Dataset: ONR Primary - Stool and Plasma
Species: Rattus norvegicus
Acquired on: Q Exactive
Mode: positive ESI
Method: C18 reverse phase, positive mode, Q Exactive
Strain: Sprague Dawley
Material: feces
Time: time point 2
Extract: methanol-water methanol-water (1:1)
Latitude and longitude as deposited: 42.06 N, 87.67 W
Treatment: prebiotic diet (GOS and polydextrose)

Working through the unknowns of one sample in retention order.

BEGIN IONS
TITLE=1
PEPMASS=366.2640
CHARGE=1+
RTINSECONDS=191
53.9317 2
74.0610 2 C3H8NO+
79.9292 2
81.0707 4 C6H9+
82.0658 4 C5H8N+
91.0547 8 C7H7+
93.0708 3 C7H9+
95.0865 4 C7H11+
105.0704 8 C8H9+
107.0856 3 C8H11+
131.0861 5 C10H11+
208.1694 3 C13H22NO+ (loss of C8H14O3)
244.1911 4 C13H26NO3+ (loss of C8H10O)
312.2338 9 C21H30NO+ (loss of 3 H2O)
330.2082 3
330.2440 11 C21H32NO2+ (loss of 2 H2O)
336.4127 3
348.2175 4
348.2542 20 C21H34NO3+ (loss of H2O)
349.2554 4
366.2648 100 C21H36NO4+ (precursor)
END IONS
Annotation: Ion C21H36NO4+, likely [M+H]+ of C21H35NO4; structure open. Estimated probability 0.89.

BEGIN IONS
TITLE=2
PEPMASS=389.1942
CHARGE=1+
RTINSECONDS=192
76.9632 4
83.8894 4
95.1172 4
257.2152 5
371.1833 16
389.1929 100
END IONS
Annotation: Ion formula C20H30NaO6+; adduct and structure open. This scan alone may not settle the call.

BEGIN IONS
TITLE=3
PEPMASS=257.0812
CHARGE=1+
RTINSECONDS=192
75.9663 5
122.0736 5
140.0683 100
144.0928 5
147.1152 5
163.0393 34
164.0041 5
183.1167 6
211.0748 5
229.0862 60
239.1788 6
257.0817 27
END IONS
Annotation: Ion formula C15H13O4+; adduct and structure open. This scan alone may not settle the call.

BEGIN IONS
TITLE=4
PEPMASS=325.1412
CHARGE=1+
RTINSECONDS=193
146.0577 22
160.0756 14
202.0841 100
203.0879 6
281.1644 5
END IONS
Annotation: Candidate ion formulas, none certain: C13H26O7P+, score 0.33.

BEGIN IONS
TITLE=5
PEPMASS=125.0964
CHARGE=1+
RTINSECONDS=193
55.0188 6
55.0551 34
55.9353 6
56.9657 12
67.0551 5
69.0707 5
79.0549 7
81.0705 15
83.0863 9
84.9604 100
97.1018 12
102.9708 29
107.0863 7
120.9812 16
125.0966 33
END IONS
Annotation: Ion C8H13O+, likely [M+H]+ of C8H12O; structure open. Much of the strong signal is not assigned to this ion.

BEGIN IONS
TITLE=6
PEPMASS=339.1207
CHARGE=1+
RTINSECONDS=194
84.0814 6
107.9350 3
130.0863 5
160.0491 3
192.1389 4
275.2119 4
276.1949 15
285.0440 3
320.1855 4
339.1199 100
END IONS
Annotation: Low-mass fragments fit 130.0863 C6H12NO2+, 84.0814 C5H10N+. Often a marker: 84.0814 (lysine or pipecolate immonium); isomers are possible.

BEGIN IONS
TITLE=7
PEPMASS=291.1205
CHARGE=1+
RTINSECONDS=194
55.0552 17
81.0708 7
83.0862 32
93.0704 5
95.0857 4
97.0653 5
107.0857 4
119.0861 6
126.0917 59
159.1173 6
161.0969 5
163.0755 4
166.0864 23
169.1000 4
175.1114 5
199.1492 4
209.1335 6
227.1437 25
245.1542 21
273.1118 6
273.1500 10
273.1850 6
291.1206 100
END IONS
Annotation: Best ion formula, uncertain: C14H20NaO5+. This scan alone may not settle the call.

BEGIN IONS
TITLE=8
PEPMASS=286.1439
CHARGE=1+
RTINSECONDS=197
81.0708 4 C6H9+
105.0707 4 C8H9+ (loss of C9H11NO3)
107.0496 34 C7H7O+ hydroxybenzyl
121.0651 100 C8H9O+ from *CCc1ccc(O)cc1
122.0686 5
138.0913 35 C8H12NO+ from *NCCc1ccc(O)cc1
269.1892 4
286.1449 12 C17H20NO3+ (precursor)
END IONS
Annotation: [M+H]+ of C17H19NO3, probably 3-(4-hydroxyphenyl)-N-[2-(4-hydroxyphenyl)ethyl]propanamide, O=C(CCc1ccc(O)cc1)NCCc1ccc(O)cc1. Estimated probability 0.71.
Chance of each structure for C17H19NO3 [M+H]+: 0.71 3-(4-hydroxyphenyl)-N-[2-(4-hydroxyphenyl)ethyl]propanamide, O=C(CCc1ccc(O)cc1)NCCc1ccc(O)cc1 | 0.29 none of these
